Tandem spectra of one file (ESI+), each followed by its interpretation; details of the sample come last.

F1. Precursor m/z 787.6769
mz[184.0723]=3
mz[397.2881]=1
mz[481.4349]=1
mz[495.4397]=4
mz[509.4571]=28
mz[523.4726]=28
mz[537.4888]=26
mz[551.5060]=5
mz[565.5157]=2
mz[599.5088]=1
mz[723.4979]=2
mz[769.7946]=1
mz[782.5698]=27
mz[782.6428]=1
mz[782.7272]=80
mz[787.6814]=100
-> Ion formula probably C48H92NaO6+. Eluted at 10.1 min.

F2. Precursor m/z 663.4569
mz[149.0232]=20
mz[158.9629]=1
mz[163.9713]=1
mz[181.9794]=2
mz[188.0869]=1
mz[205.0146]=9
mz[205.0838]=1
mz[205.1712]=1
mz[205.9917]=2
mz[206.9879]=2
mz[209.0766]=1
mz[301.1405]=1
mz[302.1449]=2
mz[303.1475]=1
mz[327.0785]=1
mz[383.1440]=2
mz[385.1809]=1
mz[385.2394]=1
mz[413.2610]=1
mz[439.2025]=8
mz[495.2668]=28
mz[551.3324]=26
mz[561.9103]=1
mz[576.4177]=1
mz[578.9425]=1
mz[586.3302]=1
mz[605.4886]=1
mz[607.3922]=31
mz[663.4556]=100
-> [M+H]+ of C42H63O4P; probably Tris(2,4-di-tert-butylphenyl)phosphate, CC(C)(C)c1ccc(OP(=O)(Oc2ccc(C(C)(C)C)cc2C(C)(C)C)Oc2ccc(C(C)(C)C)cc2C(C)(C)C)c(C(C)(C)C)c1 or a near isomer. (p = 0.71). Eluted at 11.8 min.
Annotated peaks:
  383.1440 C22H24O4P+
  439.2025 C26H32O4P+
  495.2668 C30H40O4P+ (C12H24 lost)
  551.3324 C34H48O4P+ (C8H16 lost)
  607.3922 C38H56O4P+ (C4H8 lost)
  663.4556 C42H64O4P+ precursor
Ranked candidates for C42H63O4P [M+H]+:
  38% Tris(2,4-di-tert-butylphenyl)phosphate, CC(C)(C)c1ccc(OP(=O)(Oc2ccc(C(C)(C)C)cc2C(C)(C)C)Oc2ccc(C(C)(C)C)cc2C(C)(C)C)c(C(C)(C)C)c1
  4% tris(3,5-ditert-butylphenyl) phosphate, CC(C)(C)c1cc(OP(=O)(Oc2cc(C(C)(C)C)cc(C(C)(C)C)c2)Oc2cc(C(C)(C)C)cc(C(C)(C)C)c2)cc(C(C)(C)C)c1
  58% something else

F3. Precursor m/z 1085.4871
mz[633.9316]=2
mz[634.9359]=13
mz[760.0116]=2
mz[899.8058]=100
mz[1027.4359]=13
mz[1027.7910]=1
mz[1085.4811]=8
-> Ion formula probably C52H77O24+. Some main peaks are unassigned, so the spectrum may be mixed. Eluted at 11.1 min.

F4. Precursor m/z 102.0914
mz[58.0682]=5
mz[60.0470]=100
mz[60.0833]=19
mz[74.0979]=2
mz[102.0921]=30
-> Ion formula probably C5H12NO+. Some main peaks are unassigned, so the spectrum may be mixed. Eluted at 15.1 min.

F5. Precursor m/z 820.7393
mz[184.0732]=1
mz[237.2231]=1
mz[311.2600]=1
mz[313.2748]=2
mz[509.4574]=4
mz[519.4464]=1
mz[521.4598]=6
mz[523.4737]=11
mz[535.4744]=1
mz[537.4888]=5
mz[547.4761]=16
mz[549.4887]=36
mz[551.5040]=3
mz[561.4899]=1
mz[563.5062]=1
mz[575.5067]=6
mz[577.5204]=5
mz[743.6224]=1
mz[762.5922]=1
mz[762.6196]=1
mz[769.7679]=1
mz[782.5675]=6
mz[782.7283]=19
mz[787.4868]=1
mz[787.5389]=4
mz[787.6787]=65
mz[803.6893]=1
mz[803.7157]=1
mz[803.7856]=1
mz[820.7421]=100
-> Composition C51H98NO6+; not identified further. Class: Glycerolipids. (p = 0.99). Eluted at 10.1 min.
Annotated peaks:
  509.4574 C32H61O4+
  521.4598 C33H61O4+
  523.4737 C33H63O4+
  537.4888 C34H65O4+
  547.4761 C35H63O4+
  549.4887 C35H65O4+
  551.5040 C35H67O4+
  575.5067 C37H67O4+
  577.5204 C37H69O4+
  782.7283 C48H96NO6+ (C3H2 lost)
  820.7421 C51H98NO6+ precursor

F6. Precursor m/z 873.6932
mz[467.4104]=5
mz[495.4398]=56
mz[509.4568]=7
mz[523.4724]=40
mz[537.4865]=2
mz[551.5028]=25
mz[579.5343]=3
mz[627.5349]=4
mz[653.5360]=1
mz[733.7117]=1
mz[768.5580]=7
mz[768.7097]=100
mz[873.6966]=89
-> Ion formula probably C55H94NaO6+. Eluted at 10.0 min.
Annotated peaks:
  768.7097 C53H93NaO+•
  873.6966 C55H94NaO6+ precursor

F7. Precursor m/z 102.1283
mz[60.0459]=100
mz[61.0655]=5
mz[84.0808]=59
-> Ion formula probably C6H16N+. Some main peaks are unassigned, so the spectrum may be mixed. Eluted at 18.8 min.

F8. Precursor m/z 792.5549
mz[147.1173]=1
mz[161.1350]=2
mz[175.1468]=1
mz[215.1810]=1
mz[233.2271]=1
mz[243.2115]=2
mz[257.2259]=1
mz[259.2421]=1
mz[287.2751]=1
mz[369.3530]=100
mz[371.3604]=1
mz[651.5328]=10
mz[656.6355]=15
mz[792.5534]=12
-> Ion formula probably C45H79NO8P+. (p = 0.65). Eluted at 11.1 min.
Annotated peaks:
  369.3530 C27H45+
  792.5534 C45H79NO8P+ precursor

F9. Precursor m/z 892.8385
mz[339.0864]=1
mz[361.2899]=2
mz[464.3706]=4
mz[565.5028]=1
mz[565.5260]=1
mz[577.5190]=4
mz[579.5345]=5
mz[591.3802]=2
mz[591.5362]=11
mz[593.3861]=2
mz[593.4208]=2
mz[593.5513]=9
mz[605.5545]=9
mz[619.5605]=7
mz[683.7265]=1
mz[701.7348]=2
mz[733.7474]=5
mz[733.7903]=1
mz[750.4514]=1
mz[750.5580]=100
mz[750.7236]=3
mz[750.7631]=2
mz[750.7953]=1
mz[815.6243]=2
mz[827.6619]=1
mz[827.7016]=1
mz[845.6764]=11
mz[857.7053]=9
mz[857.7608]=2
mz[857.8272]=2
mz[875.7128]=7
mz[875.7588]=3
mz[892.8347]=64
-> Ion formula probably C56H110NO6+. Some main peaks are unassigned, so the spectrum may be mixed. Eluted at 10.8 min.

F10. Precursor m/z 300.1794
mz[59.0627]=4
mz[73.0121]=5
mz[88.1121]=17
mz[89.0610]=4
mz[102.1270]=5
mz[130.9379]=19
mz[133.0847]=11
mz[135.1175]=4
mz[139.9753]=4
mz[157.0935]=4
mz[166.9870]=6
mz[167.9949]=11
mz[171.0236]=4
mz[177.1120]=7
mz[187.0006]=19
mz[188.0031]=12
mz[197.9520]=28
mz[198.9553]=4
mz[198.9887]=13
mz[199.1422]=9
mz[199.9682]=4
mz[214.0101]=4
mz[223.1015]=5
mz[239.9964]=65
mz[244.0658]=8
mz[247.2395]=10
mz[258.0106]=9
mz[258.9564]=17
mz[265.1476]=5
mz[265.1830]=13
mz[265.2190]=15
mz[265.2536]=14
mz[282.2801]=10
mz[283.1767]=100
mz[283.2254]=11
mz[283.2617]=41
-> Ion formula probably C15H26NO5+. Eluted at 12.1 min.

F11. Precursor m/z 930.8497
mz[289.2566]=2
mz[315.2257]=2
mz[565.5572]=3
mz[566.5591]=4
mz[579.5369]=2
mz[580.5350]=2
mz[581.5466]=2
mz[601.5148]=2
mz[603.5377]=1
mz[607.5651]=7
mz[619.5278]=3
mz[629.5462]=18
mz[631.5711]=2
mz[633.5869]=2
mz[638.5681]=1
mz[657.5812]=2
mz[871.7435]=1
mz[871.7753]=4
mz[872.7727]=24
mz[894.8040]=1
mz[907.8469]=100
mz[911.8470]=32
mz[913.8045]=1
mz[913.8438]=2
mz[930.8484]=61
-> Ion formula probably C59H112NO6+. Some main peaks are unassigned, so the spectrum may be mixed. Eluted at 10.8 min.

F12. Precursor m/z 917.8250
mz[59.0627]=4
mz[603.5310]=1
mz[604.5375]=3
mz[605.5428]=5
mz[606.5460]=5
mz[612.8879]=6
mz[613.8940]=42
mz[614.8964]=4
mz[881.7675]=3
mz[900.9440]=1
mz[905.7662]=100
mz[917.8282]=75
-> Ion formula probably C57H109N2O6+. Another ion of the same compound would help confirm this. Some main peaks are unassigned, so the spectrum may be mixed. Eluted at 10.6 min.

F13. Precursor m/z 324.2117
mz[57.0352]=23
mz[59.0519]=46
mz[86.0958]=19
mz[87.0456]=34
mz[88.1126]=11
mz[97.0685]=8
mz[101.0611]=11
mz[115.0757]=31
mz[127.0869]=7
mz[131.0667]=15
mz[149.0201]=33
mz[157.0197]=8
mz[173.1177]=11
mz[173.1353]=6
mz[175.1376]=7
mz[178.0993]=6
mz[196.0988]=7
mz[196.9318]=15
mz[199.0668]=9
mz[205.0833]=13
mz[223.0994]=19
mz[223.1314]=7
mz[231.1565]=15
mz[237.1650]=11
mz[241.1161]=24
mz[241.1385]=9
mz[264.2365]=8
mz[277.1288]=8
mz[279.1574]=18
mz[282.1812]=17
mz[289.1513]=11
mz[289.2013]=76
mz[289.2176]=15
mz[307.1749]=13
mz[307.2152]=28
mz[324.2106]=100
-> Fragments with one fitting formula: 88.1126 C5H14N+, 86.0958 C5H12N+. Commonly read as 86.0958 (leucine or isoleucine immonium), though other structures fit. Eluted at 10.0 min.

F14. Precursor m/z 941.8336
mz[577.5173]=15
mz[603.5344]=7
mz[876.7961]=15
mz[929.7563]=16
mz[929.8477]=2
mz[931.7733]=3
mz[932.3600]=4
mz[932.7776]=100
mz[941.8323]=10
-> Ion formula probably C59H109N2O6+. Another ion of the same compound would help confirm this. Some main peaks are unassigned, so the spectrum may be mixed. Eluted at 10.5 min.

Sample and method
Species: Mus musculus
Time: 1 year old
Genotype: wild type
Material: retinal tissue
Title: Metabolomics Workbench ST000682 - GNPS - Retinal tissue knockout to study efflux of cholesterol (AGCA1/G1 double KO - TY and LysM cre) - part II
Tags: Metabolomics Workbench, ST000682, MS analysis
